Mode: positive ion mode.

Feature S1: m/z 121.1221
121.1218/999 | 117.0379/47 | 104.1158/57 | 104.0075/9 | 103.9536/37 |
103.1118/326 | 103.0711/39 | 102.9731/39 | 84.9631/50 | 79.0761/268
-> Neutral losses: H2O to 103.1118, C3H6 to 79.0761. By mass alone: 103.1118 C6H15O+. No confident formula. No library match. Eluted at 353 s.

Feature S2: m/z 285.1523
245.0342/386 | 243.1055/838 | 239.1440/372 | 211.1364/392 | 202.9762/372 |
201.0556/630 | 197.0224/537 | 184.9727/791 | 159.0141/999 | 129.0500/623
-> Neutral losses: C3H6 to 243.1055. No confident formula. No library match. Eluted at 127 s.

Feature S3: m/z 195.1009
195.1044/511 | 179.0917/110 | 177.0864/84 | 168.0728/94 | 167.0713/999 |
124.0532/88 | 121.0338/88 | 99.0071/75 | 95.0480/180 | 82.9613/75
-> Ranked ion formulas (unconfirmed): C11H15O3+, score 0.69. If right, neutral C11H14O3, [M+H]+. Under C11H15O3+: fragment formulas: 167.0713 C9H11O3+, 99.0071 C4H3O3+, 95.0480 C6H7O+. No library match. Eluted at 312 s.

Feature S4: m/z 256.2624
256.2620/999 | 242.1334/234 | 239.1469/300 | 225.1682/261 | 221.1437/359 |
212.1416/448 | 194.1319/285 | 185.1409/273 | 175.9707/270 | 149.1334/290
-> Tentative composition C16H34NO+. This scan alone may not settle the call. Much of the strong signal is not assigned to this ion. Eluted at 428 s.

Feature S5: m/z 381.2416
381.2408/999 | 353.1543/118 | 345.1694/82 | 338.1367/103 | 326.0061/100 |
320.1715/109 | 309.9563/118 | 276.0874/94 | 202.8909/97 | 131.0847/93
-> Tentative composition C23H34NaO3+. This ion alone may not settle the call. Eluted at 334 s.

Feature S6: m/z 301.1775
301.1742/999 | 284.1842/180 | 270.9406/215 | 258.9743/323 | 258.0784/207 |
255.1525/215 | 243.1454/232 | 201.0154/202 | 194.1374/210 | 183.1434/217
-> Tentative composition C17H26NaO3+. This ion alone may not settle the call. Much of the strong signal is not assigned to this ion. Eluted at 334 s.

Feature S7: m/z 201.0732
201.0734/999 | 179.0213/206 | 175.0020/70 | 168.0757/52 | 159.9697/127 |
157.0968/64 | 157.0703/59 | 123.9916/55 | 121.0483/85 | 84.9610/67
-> Reads as inorganic or metal-containing ion. This scan alone may not settle the call. (p = 0.52). Eluted at 192 s.

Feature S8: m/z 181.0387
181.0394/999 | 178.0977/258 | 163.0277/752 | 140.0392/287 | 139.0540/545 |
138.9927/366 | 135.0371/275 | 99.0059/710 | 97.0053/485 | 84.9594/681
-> Neutral losses: H2O to 163.0277, C3H6 to 138.9927. No confident formula. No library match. Eluted at 310 s.

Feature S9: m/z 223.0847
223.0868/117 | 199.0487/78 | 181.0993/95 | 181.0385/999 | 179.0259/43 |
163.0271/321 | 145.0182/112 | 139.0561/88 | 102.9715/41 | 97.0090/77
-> Reads as metal adduct ion. (p = 0.83). Eluted at 118 s.

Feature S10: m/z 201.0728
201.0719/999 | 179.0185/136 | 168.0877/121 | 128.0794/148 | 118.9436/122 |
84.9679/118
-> Reads as inorganic or metal-containing ion. This scan alone may not settle the call. (p = 0.68). Eluted at 156 s.

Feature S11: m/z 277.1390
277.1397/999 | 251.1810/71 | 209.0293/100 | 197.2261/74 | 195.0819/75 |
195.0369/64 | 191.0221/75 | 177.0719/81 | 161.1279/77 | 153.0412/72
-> Ion formula C14H22NaO4+; adduct and structure open. This ion alone may not settle the call. Eluted at 269 s.

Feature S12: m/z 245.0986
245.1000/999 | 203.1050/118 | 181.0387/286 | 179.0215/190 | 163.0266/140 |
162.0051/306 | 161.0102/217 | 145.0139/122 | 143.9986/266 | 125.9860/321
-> No confident formula. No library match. Eluted at 131 s.

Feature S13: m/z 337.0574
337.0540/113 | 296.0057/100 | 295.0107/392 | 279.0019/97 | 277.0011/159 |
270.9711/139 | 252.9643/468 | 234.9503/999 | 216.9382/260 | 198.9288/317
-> Reads as inorganic or metal-containing ion. (p = 0.80). Eluted at 120 s.

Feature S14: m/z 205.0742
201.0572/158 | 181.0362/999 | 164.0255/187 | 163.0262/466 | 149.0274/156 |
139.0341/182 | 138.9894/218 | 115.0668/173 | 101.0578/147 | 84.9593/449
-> Reads as metal adduct ion. This scan alone may not settle the call. (p = 0.81). Eluted at 150 s.

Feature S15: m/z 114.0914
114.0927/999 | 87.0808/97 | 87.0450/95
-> Tentative composition C6H12NO+. This ion alone may not settle the call. (p = 0.85). Eluted at 304 s.
Annotated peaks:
- 114.0927: C6H12NO+ precursor
- 87.0808: C5H11O+ (HCN lost)

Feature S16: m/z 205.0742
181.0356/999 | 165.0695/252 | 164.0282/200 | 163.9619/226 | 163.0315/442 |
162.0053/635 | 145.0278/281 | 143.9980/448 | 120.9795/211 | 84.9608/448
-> Reads as metal adduct ion. This scan alone may not settle the call. (p = 0.80). Eluted at 118 s.

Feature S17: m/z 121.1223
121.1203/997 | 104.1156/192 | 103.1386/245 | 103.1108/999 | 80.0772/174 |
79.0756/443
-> Neutral losses: H2O to 103.1108, C3H6 to 79.0756. By mass alone: 103.1108 C6H15O+. No confident formula. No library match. Eluted at 421 s.

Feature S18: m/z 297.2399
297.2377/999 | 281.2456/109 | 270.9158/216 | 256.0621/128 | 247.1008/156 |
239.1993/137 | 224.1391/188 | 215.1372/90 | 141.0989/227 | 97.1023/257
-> Ion formula C16H34NaO3+; adduct and structure open. This ion alone may not settle the call. Eluted at 403 s.

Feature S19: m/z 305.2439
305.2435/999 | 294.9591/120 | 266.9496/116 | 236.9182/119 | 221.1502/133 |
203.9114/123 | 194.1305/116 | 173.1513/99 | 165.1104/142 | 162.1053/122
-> Tentative composition C18H34NaO2+. This ion alone may not settle the call. Eluted at 403 s.

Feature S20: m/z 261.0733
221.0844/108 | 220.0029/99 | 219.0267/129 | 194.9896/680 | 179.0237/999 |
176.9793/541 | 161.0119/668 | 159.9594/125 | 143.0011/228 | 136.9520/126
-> Reads as metal adduct ion. (p = 0.70). Eluted at 223 s.

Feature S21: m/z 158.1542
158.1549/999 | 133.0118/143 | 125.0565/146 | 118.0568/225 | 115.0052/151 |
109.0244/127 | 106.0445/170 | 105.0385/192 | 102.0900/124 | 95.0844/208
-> Tentative composition C9H20NO+. This scan alone may not settle the call. Eluted at 157 s.

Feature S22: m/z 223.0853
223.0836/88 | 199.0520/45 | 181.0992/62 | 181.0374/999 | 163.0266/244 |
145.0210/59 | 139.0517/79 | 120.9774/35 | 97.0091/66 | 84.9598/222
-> Reads as metal adduct ion. (p = 0.83). Eluted at 187 s.

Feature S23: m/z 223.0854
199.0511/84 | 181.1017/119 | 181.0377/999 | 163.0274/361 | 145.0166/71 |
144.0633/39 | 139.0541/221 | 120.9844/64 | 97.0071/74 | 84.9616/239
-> Reads as metal adduct ion. (p = 0.83). Eluted at 152 s.

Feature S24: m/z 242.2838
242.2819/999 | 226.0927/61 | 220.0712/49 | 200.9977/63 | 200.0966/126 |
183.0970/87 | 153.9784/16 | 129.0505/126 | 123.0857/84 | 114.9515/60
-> Tentative composition C16H36N+. Eluted at 356 s.

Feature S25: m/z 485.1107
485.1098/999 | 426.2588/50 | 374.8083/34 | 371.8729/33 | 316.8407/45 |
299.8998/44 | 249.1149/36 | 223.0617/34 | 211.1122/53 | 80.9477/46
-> Tentative composition C23H21F3N2NaO3S+. This ion alone may not settle the call. Eluted at 421 s.

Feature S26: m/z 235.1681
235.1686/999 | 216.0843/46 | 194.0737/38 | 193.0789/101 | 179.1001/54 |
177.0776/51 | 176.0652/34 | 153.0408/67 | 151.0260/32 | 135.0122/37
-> Tentative composition C15H23O2+. This scan alone may not settle the call. Eluted at 355 s.

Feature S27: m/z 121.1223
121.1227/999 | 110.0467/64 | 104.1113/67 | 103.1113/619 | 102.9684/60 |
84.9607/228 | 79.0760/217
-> Neutral losses: H2O to 103.1113, C3H6 to 79.0760. By mass alone: 103.1113 C6H15O+. No confident formula. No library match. Eluted at 317 s.

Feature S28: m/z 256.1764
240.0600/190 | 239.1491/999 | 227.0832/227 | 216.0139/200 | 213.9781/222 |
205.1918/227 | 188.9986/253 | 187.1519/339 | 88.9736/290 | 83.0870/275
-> Ion formula C10H26NO6+; adduct and structure open. This scan alone may not settle the call. Much of the strong signal is not assigned to this ion. Eluted at 128 s.

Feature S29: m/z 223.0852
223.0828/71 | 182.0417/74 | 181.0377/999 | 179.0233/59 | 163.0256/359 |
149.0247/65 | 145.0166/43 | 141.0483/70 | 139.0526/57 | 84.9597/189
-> Reads as metal adduct ion. (p = 0.83). Eluted at 223 s.

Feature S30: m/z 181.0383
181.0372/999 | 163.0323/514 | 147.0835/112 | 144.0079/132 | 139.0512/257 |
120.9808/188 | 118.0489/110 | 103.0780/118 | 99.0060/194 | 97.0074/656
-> Probably not a sample metabolite as such: calcium adduct ion, CaC5H12NO2Na+. (p = 0.79). Eluted at 128 s.

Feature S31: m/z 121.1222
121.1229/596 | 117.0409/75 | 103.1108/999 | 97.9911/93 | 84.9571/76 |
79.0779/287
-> Neutral losses: H2O to 103.1108. By mass alone: 103.1108 C6H15O+. No confident formula. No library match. Eluted at 386 s.

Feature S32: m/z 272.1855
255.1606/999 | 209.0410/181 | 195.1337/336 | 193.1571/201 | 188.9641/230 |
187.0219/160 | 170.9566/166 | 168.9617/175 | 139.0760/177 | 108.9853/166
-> Tentative composition C14H26NO4+. This ion alone may not settle the call. Eluted at 269 s.

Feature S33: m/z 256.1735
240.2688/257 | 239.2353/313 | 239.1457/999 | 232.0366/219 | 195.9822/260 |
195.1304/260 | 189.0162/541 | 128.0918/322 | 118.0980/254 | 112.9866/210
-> Neutral losses: NH3 to 239.1457. By mass alone: 118.0980 C4H12N3O+. No confident formula. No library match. Eluted at 275 s.

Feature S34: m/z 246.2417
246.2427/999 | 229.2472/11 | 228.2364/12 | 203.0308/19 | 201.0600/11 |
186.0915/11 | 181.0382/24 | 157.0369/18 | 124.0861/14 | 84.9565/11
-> Tentative composition C14H32NO2+. This scan alone may not settle the call. Eluted at 240 s.

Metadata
MS platform: maXis
Run type: blank
Method: C18 reverse phase, ESI positive, maXis
Study: Shiseido skin samples
Tags: skin, beauty products
Accession: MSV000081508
